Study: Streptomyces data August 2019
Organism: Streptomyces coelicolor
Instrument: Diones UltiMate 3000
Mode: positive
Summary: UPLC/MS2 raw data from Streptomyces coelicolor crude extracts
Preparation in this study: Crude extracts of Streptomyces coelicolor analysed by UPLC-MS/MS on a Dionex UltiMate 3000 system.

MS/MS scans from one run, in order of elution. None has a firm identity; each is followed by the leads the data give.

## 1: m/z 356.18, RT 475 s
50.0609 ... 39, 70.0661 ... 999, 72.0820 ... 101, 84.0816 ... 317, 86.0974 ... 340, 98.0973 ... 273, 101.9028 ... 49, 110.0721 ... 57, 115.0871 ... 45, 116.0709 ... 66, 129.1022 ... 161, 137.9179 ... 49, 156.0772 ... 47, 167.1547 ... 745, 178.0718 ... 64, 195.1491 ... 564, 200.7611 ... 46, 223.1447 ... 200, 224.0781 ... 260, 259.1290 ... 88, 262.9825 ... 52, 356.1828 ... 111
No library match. No confident formula. Fragments with one fitting formula: 116.0709 C5H10NO2+, 98.0973 C6H12N+, 86.0974 C5H12N+, 84.0816 C5H10N+, 72.0820 C4H10N+, 70.0661 C4H8N+. Commonly read as 86.0974 (leucine or isoleucine immonium), 84.0816 (lysine or pipecolate immonium), 70.0661 (proline immonium), though other structures fit.

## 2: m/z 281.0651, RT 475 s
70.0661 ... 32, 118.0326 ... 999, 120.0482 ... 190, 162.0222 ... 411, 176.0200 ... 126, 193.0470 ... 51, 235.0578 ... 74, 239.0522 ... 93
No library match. No confident formula.

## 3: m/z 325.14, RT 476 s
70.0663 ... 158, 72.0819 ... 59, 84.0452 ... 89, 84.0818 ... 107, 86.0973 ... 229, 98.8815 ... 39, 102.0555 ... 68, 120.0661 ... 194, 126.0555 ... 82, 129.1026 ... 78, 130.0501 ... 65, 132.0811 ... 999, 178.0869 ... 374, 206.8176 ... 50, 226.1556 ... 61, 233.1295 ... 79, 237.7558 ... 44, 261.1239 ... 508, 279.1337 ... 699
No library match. No confident formula. Fragments with one fitting formula: 102.0555 C4H8NO2+, 86.0973 C5H12N+, 84.0818 C5H10N+, 84.0452 C4H6NO+, 72.0819 C4H10N+, 70.0663 C4H8N+. Commonly read as 86.0973 (leucine or isoleucine immonium), 70.0663 (proline immonium), though other structures fit.

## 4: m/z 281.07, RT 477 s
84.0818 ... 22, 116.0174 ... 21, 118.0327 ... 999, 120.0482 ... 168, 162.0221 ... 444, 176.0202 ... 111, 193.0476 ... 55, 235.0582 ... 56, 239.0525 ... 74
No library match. No confident formula.

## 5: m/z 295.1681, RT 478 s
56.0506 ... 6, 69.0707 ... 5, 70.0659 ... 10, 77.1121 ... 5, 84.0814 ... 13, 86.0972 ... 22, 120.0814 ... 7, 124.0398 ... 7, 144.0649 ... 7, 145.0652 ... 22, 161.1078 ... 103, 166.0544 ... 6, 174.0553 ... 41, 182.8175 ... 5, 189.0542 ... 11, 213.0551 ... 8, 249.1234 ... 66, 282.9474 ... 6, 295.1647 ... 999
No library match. No confident formula. Fragments with one fitting formula: 86.0972 C5H12N+, 84.0814 C5H10N+, 70.0659 C4H8N+, 69.0707 C5H9+, 56.0506 C3H6N+. Commonly read as 86.0972 (leucine or isoleucine immonium), though other structures fit.

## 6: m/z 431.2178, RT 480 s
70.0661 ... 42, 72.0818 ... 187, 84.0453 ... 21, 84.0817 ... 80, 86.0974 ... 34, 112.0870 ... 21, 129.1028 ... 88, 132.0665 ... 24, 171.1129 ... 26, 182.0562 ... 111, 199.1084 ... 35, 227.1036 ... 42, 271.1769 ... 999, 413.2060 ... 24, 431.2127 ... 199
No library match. No confident formula. Fragments with one fitting formula: 84.0817 C5H10N+, 72.0818 C4H10N+.

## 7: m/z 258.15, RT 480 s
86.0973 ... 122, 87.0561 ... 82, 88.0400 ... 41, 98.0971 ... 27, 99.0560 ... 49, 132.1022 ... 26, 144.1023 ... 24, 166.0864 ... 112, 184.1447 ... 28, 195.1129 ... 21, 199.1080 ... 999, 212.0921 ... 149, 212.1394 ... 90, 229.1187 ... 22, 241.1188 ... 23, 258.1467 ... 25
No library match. No confident formula. Fragments with one fitting formula: 86.0973 C5H12N+.

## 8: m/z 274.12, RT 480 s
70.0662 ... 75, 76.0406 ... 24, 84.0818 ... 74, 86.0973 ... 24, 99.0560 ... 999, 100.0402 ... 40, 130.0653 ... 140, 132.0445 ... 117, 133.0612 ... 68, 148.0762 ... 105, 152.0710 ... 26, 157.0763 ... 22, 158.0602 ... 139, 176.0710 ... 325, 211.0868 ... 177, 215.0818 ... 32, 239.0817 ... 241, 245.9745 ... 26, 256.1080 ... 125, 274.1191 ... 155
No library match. No confident formula. Fragments with one fitting formula: 99.0560 C4H7N2O+, 84.0818 C5H10N+, 70.0662 C4H8N+.

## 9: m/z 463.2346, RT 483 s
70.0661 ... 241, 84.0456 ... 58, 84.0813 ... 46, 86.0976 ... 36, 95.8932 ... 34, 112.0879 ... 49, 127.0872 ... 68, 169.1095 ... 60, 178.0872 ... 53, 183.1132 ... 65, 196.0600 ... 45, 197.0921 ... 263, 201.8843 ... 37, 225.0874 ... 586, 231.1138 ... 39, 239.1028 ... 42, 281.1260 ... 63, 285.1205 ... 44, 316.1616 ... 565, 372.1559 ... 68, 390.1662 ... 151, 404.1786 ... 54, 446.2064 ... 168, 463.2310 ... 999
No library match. No confident formula. Fragments with one fitting formula: 86.0976 C5H12N+, 84.0813 C5H10N+, 84.0456 C4H6NO+, 70.0661 C4H8N+. Commonly read as 70.0661 (proline immonium), though other structures fit.

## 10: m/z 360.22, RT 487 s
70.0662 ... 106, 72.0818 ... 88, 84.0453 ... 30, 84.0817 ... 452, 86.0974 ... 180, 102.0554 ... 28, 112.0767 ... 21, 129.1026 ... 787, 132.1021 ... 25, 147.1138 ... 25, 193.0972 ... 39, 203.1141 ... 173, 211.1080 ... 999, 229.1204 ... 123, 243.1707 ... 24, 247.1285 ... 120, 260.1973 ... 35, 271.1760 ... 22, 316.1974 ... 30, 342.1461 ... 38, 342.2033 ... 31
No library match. No confident formula. Fragments with one fitting formula: 86.0974 C5H12N+, 84.0817 C5H10N+, 72.0818 C4H10N+, 70.0662 C4H8N+. Commonly read as 86.0974 (leucine or isoleucine immonium), 84.0817 (lysine or pipecolate immonium), though other structures fit.

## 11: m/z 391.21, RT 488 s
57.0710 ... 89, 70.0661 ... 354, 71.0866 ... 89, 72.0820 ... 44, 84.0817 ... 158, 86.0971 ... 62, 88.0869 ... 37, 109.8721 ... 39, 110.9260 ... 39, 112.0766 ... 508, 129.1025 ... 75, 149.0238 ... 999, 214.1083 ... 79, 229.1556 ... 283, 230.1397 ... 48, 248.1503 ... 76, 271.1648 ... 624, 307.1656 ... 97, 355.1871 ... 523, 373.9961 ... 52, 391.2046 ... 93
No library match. No confident formula. Fragments with one fitting formula: 86.0971 C5H12N+, 84.0817 C5H10N+, 71.0866 C5H11+, 70.0661 C4H8N+, 57.0710 C4H9+. Commonly read as 84.0817 (lysine or pipecolate immonium), 70.0661 (proline immonium), though other structures fit.

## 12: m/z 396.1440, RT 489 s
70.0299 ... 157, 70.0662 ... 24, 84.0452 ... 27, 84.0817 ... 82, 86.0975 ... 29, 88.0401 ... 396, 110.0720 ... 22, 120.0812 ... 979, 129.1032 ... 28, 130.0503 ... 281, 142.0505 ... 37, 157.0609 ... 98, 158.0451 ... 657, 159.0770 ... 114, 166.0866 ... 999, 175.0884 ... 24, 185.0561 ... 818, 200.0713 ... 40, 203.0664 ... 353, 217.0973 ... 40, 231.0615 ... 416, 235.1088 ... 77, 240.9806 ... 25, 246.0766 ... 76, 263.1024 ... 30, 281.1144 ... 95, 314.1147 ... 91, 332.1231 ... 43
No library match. No confident formula. Fragments with one fitting formula: 88.0401 C3H6NO2+, 84.0817 C5H10N+, 70.0299 C3H4NO+.

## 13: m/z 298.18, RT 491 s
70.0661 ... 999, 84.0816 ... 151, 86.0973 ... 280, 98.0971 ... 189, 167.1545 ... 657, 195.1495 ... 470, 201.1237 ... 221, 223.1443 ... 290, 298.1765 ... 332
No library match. No confident formula. Fragments with one fitting formula: 98.0971 C6H12N+, 86.0973 C5H12N+, 84.0816 C5H10N+, 70.0661 C4H8N+. Commonly read as 86.0973 (leucine or isoleucine immonium), 84.0816 (lysine or pipecolate immonium), 70.0661 (proline immonium), though other structures fit.

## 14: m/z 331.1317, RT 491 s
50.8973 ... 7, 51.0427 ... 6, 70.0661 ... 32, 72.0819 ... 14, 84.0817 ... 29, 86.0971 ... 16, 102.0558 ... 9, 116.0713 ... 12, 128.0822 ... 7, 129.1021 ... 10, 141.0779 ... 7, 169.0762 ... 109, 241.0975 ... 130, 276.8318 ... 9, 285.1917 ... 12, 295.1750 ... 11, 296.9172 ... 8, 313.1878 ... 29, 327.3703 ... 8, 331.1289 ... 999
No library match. No confident formula. Fragments with one fitting formula: 116.0713 C5H10NO2+, 102.0558 C4H8NO2+, 86.0971 C5H12N+, 84.0817 C5H10N+, 72.0819 C4H10N+, 70.0661 C4H8N+. Commonly read as 84.0817 (lysine or pipecolate immonium), 70.0661 (proline immonium), though other structures fit.

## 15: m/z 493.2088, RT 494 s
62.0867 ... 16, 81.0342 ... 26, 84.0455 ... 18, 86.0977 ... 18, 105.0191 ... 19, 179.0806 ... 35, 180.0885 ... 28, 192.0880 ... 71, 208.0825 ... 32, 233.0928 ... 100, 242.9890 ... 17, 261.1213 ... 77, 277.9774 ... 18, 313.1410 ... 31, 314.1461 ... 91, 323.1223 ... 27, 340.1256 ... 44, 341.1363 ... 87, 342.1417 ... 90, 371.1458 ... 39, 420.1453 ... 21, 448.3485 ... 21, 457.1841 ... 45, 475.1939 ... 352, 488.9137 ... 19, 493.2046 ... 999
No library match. No confident formula. Fragments with one fitting formula: 86.0977 C5H12N+, 84.0455 C4H6NO+.

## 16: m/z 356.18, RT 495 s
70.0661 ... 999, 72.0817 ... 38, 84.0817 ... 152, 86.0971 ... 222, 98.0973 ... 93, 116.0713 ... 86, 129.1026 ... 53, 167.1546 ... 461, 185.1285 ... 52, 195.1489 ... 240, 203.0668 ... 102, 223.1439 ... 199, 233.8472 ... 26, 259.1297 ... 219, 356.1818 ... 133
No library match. No confident formula. Fragments with one fitting formula: 116.0713 C5H10NO2+, 98.0973 C6H12N+, 86.0971 C5H12N+, 84.0817 C5H10N+, 70.0661 C4H8N+. Commonly read as 86.0971 (leucine or isoleucine immonium), 84.0817 (lysine or pipecolate immonium), 70.0661 (proline immonium), though other structures fit.

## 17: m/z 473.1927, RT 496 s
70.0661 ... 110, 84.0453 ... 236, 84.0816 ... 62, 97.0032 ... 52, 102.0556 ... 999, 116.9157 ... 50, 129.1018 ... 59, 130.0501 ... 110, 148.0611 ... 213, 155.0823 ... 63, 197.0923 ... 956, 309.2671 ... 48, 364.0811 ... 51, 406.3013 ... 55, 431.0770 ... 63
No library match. No confident formula. Fragments with one fitting formula: 102.0556 C4H8NO2+, 84.0816 C5H10N+, 84.0453 C4H6NO+, 70.0661 C4H8N+. Commonly read as 84.0453 (glutamate or glutamine fragment), though other structures fit.

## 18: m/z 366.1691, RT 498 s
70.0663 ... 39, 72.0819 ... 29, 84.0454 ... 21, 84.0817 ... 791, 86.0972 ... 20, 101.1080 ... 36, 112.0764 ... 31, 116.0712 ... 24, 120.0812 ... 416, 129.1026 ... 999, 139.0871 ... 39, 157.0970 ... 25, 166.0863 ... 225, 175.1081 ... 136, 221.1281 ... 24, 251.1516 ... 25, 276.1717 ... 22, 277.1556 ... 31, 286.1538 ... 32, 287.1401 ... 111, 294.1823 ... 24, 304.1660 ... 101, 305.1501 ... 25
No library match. No confident formula. Fragments with one fitting formula: 84.0817 C5H10N+. Commonly read as 84.0817 (lysine or pipecolate immonium), though other structures fit.

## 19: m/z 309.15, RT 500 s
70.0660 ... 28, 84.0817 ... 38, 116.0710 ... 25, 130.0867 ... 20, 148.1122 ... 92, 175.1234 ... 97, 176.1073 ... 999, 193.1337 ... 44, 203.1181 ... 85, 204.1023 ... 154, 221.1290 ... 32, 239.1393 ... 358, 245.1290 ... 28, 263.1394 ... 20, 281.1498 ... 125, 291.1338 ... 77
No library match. No confident formula.
